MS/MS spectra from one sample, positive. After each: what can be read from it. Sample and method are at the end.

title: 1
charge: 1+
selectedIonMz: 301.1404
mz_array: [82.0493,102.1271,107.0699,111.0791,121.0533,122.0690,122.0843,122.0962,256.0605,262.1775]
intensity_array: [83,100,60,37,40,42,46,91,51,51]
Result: Ion formula probably C16H22NaO4+. A better scan would help confirm this. Some main peaks are unassigned, so the spectrum may be mixed. tR 19.3 min.

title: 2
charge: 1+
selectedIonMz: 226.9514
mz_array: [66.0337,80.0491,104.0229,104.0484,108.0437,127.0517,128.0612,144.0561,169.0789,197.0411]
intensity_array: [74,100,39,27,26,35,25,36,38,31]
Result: No confident match or formula. tR 19.3 min.

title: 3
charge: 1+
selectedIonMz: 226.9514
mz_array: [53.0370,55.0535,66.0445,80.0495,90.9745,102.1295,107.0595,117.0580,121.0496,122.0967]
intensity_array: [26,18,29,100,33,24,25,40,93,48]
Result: Not annotated. tR 19.3 min.

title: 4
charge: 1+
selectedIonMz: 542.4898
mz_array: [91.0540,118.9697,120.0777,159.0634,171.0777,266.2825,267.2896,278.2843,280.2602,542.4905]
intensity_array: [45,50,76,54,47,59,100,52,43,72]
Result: By mass alone: 91.0540 C7H7+. Often a marker: 91.0540 (benzyl or tropylium); isomers are possible. tR 19.4 min.

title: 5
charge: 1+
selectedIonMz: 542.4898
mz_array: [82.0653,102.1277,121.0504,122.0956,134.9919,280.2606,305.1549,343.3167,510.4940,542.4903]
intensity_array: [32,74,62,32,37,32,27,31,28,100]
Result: By mass alone: 122.0956 C8H12N+, 102.1277 C6H16N+, 82.0653 C5H8N+. tR 19.4 min.

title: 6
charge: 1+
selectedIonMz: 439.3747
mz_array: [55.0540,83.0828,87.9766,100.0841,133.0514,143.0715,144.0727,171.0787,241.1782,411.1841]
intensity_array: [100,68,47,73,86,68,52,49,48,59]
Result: By mass alone: 55.0540 C4H7+. tR 19.4 min.

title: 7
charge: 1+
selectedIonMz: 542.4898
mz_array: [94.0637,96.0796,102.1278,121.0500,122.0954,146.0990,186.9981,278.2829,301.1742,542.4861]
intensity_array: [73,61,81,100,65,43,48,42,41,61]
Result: By mass alone: 102.1278 C6H16N+. tR 19.5 min.

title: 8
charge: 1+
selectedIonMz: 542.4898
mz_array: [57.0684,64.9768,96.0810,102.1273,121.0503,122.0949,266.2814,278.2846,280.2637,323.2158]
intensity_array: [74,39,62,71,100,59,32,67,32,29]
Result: By mass alone: 102.1273 C6H16N+, 96.0810 C6H10N+. tR 19.6 min.

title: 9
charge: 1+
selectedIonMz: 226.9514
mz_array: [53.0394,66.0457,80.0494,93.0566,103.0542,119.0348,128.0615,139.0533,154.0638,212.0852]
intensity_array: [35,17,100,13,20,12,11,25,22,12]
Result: Not annotated. tR 19.6 min.

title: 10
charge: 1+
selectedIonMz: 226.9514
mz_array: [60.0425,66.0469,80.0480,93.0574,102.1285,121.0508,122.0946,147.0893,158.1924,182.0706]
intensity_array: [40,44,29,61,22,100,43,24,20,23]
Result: No annotation. tR 19.6 min.

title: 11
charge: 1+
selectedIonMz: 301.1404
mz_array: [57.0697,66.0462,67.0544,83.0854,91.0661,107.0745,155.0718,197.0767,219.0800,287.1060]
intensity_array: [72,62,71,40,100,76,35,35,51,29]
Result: Ion formula probably C16H22NaO4+. tR 19.6 min.

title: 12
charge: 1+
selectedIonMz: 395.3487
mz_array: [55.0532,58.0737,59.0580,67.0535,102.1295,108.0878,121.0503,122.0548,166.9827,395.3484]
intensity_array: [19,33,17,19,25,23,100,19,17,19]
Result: By mass alone: 67.0535 C5H7+. tR 19.7 min.

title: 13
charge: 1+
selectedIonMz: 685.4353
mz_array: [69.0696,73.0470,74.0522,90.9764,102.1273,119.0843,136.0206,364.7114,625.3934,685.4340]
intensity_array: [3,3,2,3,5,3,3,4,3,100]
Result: By mass alone: 102.1273 C6H16N+, 69.0696 C5H9+. tR 19.8 min.

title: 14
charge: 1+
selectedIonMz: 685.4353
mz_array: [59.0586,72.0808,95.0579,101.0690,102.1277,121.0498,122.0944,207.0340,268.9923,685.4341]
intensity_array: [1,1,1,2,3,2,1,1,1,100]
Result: By mass alone: 102.1277 C6H16N+, 72.0808 C4H10N+. tR 19.8 min.

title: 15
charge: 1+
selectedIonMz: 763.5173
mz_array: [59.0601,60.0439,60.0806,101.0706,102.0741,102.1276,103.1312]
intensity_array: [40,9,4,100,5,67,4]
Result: By mass alone: 102.1276 C6H16N+, 101.0706 C4H9N2O+, 59.0601 C2H7N2+. tR 19.9 min.

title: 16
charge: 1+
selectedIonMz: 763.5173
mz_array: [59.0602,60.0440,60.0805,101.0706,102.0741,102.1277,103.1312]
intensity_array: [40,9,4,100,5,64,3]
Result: By mass alone: 102.1277 C6H16N+, 101.0706 C4H9N2O+, 59.0602 C2H7N2+. tR 20.0 min.

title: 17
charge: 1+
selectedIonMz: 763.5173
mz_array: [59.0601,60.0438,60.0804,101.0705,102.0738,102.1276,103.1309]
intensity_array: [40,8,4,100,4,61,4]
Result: By mass alone: 102.1276 C6H16N+, 101.0705 C4H9N2O+, 59.0601 C2H7N2+. tR 20.0 min.

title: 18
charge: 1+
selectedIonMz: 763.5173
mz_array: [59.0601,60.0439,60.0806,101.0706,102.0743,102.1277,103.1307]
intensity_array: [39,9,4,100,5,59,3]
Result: By mass alone: 102.1277 C6H16N+, 101.0706 C4H9N2O+, 59.0601 C2H7N2+. tR 20.1 min.

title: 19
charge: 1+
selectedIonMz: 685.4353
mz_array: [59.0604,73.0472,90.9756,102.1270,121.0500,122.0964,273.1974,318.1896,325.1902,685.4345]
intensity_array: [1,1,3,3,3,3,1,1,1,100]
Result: By mass alone: 122.0964 C8H12N+, 102.1270 C6H16N+, 59.0604 C2H7N2+. tR 20.1 min.

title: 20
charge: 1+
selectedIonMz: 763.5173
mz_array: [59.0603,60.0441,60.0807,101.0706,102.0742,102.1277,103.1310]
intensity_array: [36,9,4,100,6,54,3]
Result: By mass alone: 102.1277 C6H16N+, 101.0706 C4H9N2O+, 59.0603 C2H7N2+. tR 20.1 min.

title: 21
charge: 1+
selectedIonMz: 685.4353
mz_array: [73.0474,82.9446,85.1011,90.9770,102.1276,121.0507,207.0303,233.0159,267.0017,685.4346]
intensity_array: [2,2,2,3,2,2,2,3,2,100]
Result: By mass alone: 121.0507 C5H5N4+, 102.1276 C6H16N+, 85.1011 C6H13+. tR 20.1 min.

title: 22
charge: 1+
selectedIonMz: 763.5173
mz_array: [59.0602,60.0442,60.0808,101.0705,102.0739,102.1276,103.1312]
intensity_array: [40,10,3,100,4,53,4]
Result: By mass alone: 102.1276 C6H16N+, 101.0705 C4H9N2O+, 59.0602 C2H7N2+. tR 20.2 min.

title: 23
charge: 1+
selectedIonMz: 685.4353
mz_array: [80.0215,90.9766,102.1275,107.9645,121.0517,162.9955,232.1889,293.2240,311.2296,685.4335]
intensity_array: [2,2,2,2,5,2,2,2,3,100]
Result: By mass alone: 102.1275 C6H16N+. tR 20.2 min.

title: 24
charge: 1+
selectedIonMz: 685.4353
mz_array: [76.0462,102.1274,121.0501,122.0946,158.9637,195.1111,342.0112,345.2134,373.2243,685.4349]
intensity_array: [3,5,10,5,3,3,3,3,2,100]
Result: By mass alone: 102.1274 C6H16N+. tR 20.2 min.

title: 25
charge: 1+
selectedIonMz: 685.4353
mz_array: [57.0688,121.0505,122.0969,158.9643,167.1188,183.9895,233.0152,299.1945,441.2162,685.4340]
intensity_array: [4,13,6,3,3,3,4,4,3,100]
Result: By mass alone: 122.0969 C8H12N+. tR 20.3 min.

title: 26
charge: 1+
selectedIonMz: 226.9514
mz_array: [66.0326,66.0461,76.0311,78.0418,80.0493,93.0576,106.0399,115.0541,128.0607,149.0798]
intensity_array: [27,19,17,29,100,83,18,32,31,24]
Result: Unknown. tR 20.3 min.

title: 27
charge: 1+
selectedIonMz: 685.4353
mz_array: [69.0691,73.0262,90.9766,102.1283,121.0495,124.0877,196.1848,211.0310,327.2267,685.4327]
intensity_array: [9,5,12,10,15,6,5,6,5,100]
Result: By mass alone: 121.0495 C4H9O4+, 69.0691 C5H9+. tR 20.3 min.

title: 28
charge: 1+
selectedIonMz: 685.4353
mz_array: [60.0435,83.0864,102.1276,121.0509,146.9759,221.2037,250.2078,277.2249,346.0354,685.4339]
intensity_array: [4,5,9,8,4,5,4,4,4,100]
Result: By mass alone: 102.1276 C6H16N+. tR 20.4 min.

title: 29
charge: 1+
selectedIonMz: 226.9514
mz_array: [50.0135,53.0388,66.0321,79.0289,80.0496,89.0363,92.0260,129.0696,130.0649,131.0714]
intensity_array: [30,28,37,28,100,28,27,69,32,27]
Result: Unassigned. tR 20.4 min.

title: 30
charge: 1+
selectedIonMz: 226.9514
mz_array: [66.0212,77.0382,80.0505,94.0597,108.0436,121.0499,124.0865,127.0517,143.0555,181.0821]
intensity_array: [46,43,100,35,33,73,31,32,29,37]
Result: No annotation. tR 20.5 min.

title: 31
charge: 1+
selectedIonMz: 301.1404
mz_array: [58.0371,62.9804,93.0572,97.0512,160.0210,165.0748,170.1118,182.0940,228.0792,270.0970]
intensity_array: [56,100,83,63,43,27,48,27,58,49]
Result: Ion formula probably C16H22NaO4+. A better scan would help confirm this. Some main peaks are unassigned, so the spectrum may be mixed. tR 20.5 min.

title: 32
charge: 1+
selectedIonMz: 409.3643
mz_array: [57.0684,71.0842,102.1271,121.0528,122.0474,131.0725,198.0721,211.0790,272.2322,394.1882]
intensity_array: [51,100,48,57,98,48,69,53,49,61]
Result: By mass alone: 102.1271 C6H16N+. tR 20.5 min.

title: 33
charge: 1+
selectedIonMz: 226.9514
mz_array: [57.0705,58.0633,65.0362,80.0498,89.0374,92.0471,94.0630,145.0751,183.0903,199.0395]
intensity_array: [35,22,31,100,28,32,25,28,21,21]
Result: Unassigned. tR 20.5 min.

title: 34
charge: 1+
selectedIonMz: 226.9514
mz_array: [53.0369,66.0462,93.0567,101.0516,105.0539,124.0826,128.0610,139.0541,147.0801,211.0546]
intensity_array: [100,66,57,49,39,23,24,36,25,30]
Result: Unassigned. tR 20.6 min.

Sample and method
Listed for the study as a whole: bacterial community associated with wheatgrass, Agropyron cristatum
Acquired on: Agilent iFunnel 6550 Q-ToF LC/MS System
Study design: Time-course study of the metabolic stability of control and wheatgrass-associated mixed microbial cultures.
Preparation in this study: Agilent Eclipse C18 column (1.8 um, 2.1x50 mm), water/acetonitrile gradient with 0.1% formic acid, 2-98% in 18 min, 0.4 mL/min; Agilent 6550 Q-ToF, positive mode MS/MS.
This injection: material: mixed microbial culture
Title: Metabolic output from Wheatgrass Mixed Microbial Culture
